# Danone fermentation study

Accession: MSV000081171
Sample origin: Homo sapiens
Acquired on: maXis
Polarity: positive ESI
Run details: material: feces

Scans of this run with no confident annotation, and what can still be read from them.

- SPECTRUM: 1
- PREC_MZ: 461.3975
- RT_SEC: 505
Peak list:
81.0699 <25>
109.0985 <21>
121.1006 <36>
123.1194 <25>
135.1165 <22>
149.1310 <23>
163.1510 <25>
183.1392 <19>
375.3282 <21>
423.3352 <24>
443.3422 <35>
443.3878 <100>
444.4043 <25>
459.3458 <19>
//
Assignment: The ion is C30H53O3+. A better scan would help confirm this.

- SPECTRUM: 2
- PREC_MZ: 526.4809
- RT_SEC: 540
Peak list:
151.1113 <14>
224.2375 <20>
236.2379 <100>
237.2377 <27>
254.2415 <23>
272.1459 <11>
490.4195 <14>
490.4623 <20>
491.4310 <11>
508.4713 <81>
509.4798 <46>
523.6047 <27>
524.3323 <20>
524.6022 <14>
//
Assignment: The ion is C32H64NO4+. A better scan would help confirm this.
Peak formulas, by exact mass: 151.1113 C10H15O+; 224.2375 C15H30N+; 236.2379 C16H30N+; 490.4623 C32H60NO2+ loss of 2 H2O; 508.4713 C32H62NO3+ loss of H2O

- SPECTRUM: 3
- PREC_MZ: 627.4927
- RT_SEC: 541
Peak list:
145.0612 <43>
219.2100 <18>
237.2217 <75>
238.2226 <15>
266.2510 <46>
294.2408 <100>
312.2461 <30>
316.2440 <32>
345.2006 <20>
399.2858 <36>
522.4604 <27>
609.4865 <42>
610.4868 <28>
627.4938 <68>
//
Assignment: Best ion formula, uncertain: C35H67N2O7+. A better scan would help confirm this.

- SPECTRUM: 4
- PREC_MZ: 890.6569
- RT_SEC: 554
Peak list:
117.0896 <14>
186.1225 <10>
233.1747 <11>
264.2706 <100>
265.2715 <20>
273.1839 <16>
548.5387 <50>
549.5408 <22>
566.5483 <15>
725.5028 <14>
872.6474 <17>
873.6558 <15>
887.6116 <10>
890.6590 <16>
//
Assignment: The ion is C48H92NO13+.

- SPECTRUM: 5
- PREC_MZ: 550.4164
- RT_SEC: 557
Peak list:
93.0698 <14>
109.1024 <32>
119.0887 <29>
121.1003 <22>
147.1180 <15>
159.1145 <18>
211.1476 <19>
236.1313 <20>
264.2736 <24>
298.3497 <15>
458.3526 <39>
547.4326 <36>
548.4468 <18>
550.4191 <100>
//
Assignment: Small ions: 93.0698 C7H9+.

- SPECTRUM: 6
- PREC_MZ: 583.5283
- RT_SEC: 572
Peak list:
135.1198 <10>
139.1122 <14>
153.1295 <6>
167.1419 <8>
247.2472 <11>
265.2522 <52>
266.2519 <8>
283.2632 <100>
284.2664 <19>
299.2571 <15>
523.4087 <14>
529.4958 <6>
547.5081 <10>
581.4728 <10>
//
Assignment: C36H71O5+; most likely C36H70O5 as [M+H]+. No structure assigned. A better scan would help confirm this.
Candidates for C36H70O5 [M+H]+, with the chance of each: 12-(12-hydroxyoctadecanoyloxy)octadecanoic acid, CCCCCCC(O)CCCCCCCCCCC(=O)OC(CCCCCC)CCCCCCCCCCC(=O)O: 12%; 12-(7-hydroxyoctadecanoyloxy)octadecanoic acid, CCCCCCCCCCCC(O)CCCCCC(=O)OC(CCCCCC)CCCCCCCCCCC(=O)O: 7%; something else: 81%
Peak formulas, by exact mass: 139.1122 C9H15O+; 167.1419 C11H19O+; 265.2522 C18H33O+; 283.2632 C18H35O2+; 299.2571 C18H35O3+; 529.4958 C36H65O2+ loss of 3 H2O; 547.5081 C36H67O3+ loss of 2 H2O

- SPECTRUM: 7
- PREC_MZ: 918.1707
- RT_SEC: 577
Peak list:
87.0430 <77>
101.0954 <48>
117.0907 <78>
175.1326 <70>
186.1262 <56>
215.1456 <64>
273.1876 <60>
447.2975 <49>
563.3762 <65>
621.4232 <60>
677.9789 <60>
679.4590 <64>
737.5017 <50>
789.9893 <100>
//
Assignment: Small ions: 117.0907 C6H13O2+.

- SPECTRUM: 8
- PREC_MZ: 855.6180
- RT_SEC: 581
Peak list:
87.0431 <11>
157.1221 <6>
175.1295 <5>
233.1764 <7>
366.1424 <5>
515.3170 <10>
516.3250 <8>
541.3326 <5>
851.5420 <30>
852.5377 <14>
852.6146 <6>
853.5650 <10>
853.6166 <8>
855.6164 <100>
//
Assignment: Small ions: 157.1221 C9H17O2+.

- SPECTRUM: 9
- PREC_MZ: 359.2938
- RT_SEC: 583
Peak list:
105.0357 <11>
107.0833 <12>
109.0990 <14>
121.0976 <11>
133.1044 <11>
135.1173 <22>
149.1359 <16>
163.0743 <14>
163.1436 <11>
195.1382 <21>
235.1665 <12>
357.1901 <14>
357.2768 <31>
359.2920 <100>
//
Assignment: The ion is C24H39O2+. May be an in-source fragment.

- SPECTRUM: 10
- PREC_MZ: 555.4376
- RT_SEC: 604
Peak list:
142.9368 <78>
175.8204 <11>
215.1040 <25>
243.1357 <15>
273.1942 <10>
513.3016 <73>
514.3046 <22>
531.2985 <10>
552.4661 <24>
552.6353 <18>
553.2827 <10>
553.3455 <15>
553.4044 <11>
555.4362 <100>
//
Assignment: Unknown.

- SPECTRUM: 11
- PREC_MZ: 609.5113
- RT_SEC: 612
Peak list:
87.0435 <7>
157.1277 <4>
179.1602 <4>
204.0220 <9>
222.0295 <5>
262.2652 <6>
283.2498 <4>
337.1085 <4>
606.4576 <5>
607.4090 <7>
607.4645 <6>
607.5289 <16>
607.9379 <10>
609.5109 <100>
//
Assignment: Small ions: 87.0435 C4H7O2+.

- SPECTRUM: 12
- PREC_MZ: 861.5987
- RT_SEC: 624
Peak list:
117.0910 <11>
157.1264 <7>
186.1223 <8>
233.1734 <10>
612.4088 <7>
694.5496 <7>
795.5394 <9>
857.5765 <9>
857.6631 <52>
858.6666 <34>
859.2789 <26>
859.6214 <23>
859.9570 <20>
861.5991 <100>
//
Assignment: Small ions: 117.0910 C6H13O2+.

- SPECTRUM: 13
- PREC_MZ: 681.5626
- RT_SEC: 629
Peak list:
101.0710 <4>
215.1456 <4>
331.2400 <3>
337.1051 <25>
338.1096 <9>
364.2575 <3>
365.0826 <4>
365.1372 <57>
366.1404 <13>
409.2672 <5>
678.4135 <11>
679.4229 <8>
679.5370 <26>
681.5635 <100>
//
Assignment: Small ions: 101.0710 C4H9N2O+.

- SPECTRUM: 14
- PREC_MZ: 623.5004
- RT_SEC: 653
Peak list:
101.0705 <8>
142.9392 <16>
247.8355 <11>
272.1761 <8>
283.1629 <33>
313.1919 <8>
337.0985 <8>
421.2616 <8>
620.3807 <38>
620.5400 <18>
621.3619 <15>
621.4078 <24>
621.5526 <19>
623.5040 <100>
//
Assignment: Small ions: 101.0705 C4H9N2O+.

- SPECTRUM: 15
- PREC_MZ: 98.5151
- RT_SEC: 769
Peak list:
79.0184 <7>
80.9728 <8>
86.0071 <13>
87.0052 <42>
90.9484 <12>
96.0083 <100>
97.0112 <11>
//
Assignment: Unknown.

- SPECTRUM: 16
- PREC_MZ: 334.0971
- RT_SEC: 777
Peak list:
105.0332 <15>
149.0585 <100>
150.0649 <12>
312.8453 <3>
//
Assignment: Unknown.
